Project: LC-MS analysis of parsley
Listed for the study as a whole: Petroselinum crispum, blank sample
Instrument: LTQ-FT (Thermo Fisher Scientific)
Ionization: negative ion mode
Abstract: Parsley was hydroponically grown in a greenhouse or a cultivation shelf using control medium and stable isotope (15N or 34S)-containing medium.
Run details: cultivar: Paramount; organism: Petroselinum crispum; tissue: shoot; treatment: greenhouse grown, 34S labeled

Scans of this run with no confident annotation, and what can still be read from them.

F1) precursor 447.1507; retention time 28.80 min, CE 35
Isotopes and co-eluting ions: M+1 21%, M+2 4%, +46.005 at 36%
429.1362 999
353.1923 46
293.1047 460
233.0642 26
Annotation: Ion formula probably C19H27O12-. Another ion of the same compound would help confirm this.

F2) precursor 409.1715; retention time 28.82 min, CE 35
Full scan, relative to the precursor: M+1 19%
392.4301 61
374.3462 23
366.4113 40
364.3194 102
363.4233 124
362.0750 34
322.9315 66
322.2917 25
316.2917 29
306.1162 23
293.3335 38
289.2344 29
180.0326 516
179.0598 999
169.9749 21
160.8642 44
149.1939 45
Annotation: Ion formula probably C17H29O11-. A better scan would help confirm this. Some main peaks are unassigned, so the spectrum may be mixed.

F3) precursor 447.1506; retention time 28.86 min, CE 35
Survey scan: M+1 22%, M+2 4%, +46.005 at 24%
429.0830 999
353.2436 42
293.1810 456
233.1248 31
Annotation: Ion formula probably C19H27O12-. Another ion of the same compound would help confirm this. Some main peaks are unassigned, so the spectrum may be mixed.

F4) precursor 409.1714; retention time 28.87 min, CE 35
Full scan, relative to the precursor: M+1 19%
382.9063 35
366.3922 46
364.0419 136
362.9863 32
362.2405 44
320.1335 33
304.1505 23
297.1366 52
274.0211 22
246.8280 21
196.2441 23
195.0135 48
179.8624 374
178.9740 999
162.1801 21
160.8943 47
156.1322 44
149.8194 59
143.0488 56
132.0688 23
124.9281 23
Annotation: Ion formula probably C17H29O11-. A better scan would help confirm this. Some main peaks are unassigned, so the spectrum may be mixed.

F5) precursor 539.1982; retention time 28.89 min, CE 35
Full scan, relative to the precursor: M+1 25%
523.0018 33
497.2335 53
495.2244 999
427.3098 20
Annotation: Ion formula probably C22H35O15-. A better scan would help confirm this. Some main peaks are unassigned, so the spectrum may be mixed.

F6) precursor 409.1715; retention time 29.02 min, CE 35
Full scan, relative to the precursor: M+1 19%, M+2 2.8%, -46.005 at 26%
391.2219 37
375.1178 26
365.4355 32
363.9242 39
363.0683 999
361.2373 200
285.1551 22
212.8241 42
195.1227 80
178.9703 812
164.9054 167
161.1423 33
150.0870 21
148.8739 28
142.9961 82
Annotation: Ion formula probably C17H29O11-. A better scan would help confirm this. Some main peaks are unassigned, so the spectrum may be mixed.

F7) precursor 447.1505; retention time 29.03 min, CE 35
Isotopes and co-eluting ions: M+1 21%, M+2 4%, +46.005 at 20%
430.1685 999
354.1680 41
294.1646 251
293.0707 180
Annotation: Ion formula probably C19H27O12-. Another ion of the same compound would help confirm this. Some main peaks are unassigned, so the spectrum may be mixed.

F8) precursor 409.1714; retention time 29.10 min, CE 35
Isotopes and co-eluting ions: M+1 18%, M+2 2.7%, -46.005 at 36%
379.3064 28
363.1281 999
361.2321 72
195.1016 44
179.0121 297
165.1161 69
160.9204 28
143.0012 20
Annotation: Ion formula probably C17H29O11-. Another ion of the same compound would help confirm this.
